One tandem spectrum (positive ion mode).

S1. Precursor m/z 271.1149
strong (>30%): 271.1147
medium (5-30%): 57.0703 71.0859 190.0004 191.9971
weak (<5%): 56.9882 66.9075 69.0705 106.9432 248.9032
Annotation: Formula: undetermined. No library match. Elutes at 17.3 min.

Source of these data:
Instrument: Q-Exactive plus
Run type: blank
Project: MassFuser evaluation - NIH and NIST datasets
